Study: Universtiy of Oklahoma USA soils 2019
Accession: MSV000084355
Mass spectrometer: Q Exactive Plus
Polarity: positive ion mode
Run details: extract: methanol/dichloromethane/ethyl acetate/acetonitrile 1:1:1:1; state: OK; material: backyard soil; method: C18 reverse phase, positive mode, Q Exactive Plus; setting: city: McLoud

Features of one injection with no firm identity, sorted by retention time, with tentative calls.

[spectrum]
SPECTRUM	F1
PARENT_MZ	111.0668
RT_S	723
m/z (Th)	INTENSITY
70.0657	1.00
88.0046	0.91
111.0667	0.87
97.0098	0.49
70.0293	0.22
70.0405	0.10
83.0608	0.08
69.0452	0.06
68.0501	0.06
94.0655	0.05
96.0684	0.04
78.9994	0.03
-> Best ion formula, uncertain: C4H7N4+. Possibly formed in the source.

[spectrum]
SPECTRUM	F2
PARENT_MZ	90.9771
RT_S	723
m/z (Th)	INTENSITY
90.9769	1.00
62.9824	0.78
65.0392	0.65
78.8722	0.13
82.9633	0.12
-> Likely inorganic or metal-containing ion.

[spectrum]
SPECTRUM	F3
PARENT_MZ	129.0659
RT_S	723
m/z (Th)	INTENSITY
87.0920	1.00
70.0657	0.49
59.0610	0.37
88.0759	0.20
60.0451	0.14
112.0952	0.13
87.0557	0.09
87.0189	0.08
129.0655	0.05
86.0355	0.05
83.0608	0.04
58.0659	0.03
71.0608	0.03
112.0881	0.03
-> Composition C5H9N2O2+; not identified further.

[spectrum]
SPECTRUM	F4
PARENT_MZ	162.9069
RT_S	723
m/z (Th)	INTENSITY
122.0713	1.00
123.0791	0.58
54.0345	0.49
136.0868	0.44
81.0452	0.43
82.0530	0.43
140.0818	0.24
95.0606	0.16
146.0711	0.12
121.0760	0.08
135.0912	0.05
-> No confident formula. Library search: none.

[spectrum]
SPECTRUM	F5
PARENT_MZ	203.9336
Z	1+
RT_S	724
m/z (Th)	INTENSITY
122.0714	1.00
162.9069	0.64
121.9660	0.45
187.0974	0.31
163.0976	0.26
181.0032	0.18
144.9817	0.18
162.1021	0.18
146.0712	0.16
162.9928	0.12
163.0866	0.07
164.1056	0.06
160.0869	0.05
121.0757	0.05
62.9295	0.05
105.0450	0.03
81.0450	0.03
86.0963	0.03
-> Likely inorganic or metal-containing ion. This scan alone may not settle the call.

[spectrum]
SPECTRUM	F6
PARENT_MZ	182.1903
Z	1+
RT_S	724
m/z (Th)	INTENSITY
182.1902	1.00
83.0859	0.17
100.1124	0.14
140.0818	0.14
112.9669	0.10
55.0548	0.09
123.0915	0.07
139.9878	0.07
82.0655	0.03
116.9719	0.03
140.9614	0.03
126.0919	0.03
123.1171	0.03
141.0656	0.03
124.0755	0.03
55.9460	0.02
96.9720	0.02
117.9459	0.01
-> Composition C12H24N+; not identified further.

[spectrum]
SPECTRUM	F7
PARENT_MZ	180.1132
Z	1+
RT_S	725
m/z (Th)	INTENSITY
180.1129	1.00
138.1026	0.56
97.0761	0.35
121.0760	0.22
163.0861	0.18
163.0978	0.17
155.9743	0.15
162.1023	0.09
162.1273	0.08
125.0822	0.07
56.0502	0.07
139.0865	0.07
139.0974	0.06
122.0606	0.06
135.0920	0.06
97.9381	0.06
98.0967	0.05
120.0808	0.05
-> C9H14N3O+; most likely C9H13N3O as [M+H]+. No structure assigned.
Peak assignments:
  56.0502: C3H6N+ (loss of C6H8N2O)
  97.0761: C5H9N2+ (loss of C4H5NO)
  98.0967: C6H12N+ (loss of C3H2N2O)
  120.0808: C8H10N+ (loss of CH4N2O)
  121.0760: C7H9N2+ (loss of C2H5NO)
  122.0606: C7H8NO+ (loss of C2H6N2)
  135.0920: C8H11N2+ (loss of CH3NO)
  138.1026: C7H12N3+ (loss of C2H2O)
  139.0865: C7H11N2O+ (loss of C2H3N)
  162.1023: C9H12N3+ (loss of H2O)
  163.0861: C9H11N2O+ (loss of NH3)
  180.1129: C9H14N3O+ (precursor)

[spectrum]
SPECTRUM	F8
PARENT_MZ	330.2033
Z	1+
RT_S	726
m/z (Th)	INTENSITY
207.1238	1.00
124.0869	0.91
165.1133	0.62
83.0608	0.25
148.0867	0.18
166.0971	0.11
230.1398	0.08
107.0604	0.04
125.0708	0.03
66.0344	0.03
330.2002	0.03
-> Best ion formula, uncertain: C16H24N7O+. This ion alone may not settle the call.
Peak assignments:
  83.0608: C4H7N2+
  107.0604: C6H7N2+
  124.0869: C6H10N3+
  148.0867: C8H10N3+ (loss of C8H14N4O)
  165.1133: C8H13N4+ (loss of C8H11N3O)
  166.0971: C8H12N3O+ (loss of C8H12N4)
  207.1238: C10H15N4O+ (loss of C6H9N3)
  230.1398: C12H16N5+ (loss of C4H8N2O)

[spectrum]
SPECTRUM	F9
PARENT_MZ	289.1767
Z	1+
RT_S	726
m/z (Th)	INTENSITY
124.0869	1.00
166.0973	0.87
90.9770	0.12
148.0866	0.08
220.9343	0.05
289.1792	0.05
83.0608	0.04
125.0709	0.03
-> C14H21N6O+; most likely C14H20N6O as [M+H]+. No structure assigned. This scan alone may not settle the call.
Peak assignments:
  124.0869: C6H10N3+ (loss of C8H11N3O)
  148.0866: C8H10N3+ (loss of C6H11N3O)
  166.0973: C8H12N3O+ (loss of C6H9N3)
  289.1792: C14H21N6O+ (precursor)

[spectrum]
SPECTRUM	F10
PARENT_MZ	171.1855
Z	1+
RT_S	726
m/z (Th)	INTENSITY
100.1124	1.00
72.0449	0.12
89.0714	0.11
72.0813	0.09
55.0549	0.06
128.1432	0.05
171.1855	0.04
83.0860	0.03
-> C10H23N2+; most likely C10H22N2 as [M+H]+. No structure assigned.
Peak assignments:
  55.0549: C4H7+ (loss of C6H16N2)
  72.0813: C4H10N+ (loss of C6H13N)
  100.1124: C6H14N+ (loss of C4H9N)
  128.1432: C8H18N+ (loss of C2H5N)
  171.1855: C10H23N2+ (precursor)

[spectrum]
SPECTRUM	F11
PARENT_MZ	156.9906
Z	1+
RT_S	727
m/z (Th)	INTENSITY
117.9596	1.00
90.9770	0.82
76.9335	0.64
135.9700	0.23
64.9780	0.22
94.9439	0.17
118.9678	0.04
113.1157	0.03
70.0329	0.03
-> Likely inorganic or metal-containing ion.

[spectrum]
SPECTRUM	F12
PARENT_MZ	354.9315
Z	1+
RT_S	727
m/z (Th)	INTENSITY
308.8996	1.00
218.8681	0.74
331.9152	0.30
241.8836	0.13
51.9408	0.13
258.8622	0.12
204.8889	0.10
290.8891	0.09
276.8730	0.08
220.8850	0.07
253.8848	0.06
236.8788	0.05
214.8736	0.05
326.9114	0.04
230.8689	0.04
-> Likely inorganic or metal-containing ion.

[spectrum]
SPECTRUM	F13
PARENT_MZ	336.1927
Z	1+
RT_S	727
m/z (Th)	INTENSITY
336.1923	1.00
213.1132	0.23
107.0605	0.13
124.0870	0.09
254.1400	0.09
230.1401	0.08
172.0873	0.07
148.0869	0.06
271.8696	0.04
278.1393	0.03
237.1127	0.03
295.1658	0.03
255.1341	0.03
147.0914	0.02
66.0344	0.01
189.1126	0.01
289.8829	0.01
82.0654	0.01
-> C18H22N7+; most likely C18H21N7 as [M+H]+. No structure assigned.
Peak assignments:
  66.0344: C4H4N+
  82.0654: C5H8N+
  107.0605: C6H7N2+
  124.0870: C6H10N3+
  147.0914: C9H11N2+ (loss of C9H11N5)
  148.0869: C8H10N3+ (loss of C10H12N4)
  172.0873: C10H10N3+ (loss of C8H12N4)
  213.1132: C12H13N4+ (loss of C6H9N3)
  230.1401: C12H16N5+ (loss of C6H6N2)
  254.1400: C14H16N5+ (loss of C4H6N2)
  336.1923: C18H22N7+ (precursor)

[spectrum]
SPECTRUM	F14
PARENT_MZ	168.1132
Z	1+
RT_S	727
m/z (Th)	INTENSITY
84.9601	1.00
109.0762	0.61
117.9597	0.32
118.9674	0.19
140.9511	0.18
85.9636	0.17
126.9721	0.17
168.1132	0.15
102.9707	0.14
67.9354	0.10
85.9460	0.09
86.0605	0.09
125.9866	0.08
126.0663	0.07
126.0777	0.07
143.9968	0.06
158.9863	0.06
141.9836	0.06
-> Best ion formula, uncertain: C8H14N3O+. Much of the strong signal is not assigned to this ion.

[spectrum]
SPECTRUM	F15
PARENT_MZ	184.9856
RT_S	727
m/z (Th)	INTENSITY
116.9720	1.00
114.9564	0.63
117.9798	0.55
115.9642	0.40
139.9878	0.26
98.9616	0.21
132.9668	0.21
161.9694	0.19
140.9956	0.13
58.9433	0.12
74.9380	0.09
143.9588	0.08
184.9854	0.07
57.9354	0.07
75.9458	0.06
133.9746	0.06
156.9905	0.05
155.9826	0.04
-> Likely inorganic or metal-containing ion.

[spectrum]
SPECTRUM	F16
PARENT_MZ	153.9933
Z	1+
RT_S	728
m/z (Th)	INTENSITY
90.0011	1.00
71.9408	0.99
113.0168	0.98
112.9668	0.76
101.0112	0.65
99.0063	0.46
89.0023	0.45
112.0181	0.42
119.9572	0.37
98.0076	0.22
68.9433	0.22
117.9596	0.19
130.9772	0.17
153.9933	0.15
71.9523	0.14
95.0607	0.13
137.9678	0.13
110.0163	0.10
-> Likely inorganic or metal-containing ion. This scan alone may not settle the call.

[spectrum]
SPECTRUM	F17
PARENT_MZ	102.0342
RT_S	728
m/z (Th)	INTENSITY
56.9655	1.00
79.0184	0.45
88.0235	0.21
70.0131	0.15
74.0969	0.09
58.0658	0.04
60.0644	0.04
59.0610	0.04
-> No confident formula. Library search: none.

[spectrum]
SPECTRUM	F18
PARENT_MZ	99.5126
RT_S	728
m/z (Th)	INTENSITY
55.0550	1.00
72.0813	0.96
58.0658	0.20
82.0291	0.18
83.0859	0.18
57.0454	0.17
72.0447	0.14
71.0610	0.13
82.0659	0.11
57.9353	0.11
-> No confident formula. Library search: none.

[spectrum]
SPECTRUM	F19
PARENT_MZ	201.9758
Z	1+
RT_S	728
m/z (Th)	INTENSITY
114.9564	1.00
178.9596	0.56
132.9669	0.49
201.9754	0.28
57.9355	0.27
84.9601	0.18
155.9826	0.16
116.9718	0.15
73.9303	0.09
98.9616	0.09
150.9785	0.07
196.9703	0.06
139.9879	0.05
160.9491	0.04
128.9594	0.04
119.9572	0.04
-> Likely inorganic or metal-containing ion.

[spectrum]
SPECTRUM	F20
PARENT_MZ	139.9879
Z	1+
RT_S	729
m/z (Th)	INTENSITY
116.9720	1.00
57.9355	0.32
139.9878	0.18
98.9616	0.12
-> Likely inorganic or metal-containing ion.

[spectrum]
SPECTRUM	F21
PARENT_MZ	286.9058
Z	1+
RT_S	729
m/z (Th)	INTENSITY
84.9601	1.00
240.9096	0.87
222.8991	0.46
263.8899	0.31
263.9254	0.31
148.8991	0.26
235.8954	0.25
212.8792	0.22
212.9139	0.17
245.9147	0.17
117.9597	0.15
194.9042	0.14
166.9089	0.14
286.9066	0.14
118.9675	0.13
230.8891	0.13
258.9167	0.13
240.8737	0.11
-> Likely inorganic or metal-containing ion.

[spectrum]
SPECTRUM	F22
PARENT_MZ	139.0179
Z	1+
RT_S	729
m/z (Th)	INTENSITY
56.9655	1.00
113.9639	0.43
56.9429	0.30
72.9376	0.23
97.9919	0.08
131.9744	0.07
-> Likely inorganic or metal-containing ion.

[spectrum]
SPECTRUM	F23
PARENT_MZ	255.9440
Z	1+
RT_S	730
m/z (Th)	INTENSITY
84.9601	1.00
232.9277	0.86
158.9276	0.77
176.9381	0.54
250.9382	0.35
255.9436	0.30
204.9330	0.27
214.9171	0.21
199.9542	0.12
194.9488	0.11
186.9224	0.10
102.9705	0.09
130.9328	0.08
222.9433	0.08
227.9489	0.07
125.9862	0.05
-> Likely inorganic or metal-containing ion.

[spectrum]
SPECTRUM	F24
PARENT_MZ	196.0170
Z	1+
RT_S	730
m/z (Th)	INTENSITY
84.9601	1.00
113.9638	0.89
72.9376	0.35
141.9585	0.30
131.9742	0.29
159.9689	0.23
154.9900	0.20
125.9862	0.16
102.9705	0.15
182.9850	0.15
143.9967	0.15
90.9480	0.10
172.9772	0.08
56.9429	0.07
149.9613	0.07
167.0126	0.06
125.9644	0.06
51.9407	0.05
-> Likely inorganic or metal-containing ion.

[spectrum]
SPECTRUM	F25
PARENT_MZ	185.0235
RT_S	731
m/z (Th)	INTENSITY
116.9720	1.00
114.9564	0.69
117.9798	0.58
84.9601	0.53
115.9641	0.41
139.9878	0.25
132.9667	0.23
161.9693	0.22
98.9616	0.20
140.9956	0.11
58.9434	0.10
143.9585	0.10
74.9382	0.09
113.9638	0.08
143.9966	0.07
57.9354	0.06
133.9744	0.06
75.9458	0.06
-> Likely inorganic or metal-containing ion.
